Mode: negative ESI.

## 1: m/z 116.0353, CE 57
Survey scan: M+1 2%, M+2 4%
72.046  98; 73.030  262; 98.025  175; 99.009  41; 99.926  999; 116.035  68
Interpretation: Composition C4H6NO3-; not identified further. Much of the strong signal is not assigned to this ion. RT 71 s.

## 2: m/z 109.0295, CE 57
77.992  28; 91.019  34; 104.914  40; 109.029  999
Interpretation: Ion formula probably C6H5O2-. RT 73 s.

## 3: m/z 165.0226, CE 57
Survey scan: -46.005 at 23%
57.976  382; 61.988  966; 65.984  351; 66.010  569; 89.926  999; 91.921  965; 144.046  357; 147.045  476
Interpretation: Reads as inorganic or metal-containing ion. This scan alone may not settle the call. RT 73 s.

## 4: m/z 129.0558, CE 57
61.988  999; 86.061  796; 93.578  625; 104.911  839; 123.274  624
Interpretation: Composition C6H9O3-; not identified further. Much of the strong signal is not assigned to this ion. The spectrum may be mixed. RT 73 s.

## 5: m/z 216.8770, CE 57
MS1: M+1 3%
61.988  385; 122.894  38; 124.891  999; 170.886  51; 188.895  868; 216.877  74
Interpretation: Reads as inorganic or metal-containing ion. RT 72 s.

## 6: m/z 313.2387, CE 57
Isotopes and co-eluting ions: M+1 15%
75.009  999 = C2H3O3-; 91.023  90; 196.980  100; 220.956  153; 232.920  87; 255.234  191 = C16H31O2-; 261.193  116; 313.239  288 = precursor
Interpretation: Likely formula C18H34O4 ([M-H]-, ion C18H33O4-). RT 74 s.
Ranked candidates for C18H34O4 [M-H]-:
- 2-hexadecanoyloxyacetic acid, CCCCCCCCCCCCCCCC(=O)OCC(=O)O, p=0.31
- not listed, p=0.69

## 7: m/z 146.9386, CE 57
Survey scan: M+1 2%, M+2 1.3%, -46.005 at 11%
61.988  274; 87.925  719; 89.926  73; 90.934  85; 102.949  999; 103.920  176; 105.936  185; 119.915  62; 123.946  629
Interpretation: Reads as inorganic or metal-containing ion. RT 72 s.

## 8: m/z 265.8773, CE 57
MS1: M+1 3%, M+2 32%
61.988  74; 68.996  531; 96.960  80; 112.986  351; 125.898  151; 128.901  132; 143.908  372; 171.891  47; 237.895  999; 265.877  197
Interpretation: Reads as inorganic or metal-containing ion. RT 71 s.

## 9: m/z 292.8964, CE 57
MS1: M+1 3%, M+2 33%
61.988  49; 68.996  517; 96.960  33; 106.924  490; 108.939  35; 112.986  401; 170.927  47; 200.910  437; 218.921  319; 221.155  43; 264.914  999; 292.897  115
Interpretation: Reads as inorganic or metal-containing ion. RT 70 s.

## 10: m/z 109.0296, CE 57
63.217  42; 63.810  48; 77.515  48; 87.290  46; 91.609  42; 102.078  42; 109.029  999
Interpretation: Composition C6H5O2-; not identified further. This scan alone may not settle the call. RT 69 s.

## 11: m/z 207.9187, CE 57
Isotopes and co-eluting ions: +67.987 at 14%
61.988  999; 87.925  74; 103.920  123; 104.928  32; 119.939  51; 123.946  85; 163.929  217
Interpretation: Reads as inorganic or metal-containing ion. RT 73 s.

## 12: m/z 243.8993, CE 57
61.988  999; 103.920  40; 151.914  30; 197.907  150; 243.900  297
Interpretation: Reads as inorganic or metal-containing ion. This scan alone may not settle the call. RT 72 s.

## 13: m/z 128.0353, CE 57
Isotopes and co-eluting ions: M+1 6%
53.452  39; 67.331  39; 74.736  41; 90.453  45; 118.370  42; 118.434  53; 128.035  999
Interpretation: Composition C5H6NO3-; not identified further. This scan alone may not settle the call. RT 71 s.

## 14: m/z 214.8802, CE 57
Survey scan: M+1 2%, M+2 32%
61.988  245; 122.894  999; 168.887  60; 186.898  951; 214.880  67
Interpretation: Reads as inorganic or metal-containing ion. RT 74 s.

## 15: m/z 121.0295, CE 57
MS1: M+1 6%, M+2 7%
64.127  39; 70.803  52; 95.014  61 = C5H3O2-; 108.022  68 = C6H4O2-•; 121.030  999 = precursor
Interpretation: Likely formula C7H6O2 ([M-H]-, ion C7H5O2-). RT 72 s.
Ranked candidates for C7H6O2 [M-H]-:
- 2-Hydroxybenzaldehyde, O=Cc1ccccc1O, p=0.14
- 4-hydroxybenzaldehyde, O=Cc1ccc(O)cc1, p=0.04
- not listed, p=0.82

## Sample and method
Organism listed for the study: Eggerthella lenta
Acquired on: Thermo Q Exactive HF hybrid Orbitrap
Sample: time: 56; time point: TP4; material: Bacterial culture supernatant; chromatography: HILIC; ACQUITY UPLC BEH Amide (150 x 2.1mm,1.7um); arg group: R; sample: R_2243_TP4i_1
Dataset: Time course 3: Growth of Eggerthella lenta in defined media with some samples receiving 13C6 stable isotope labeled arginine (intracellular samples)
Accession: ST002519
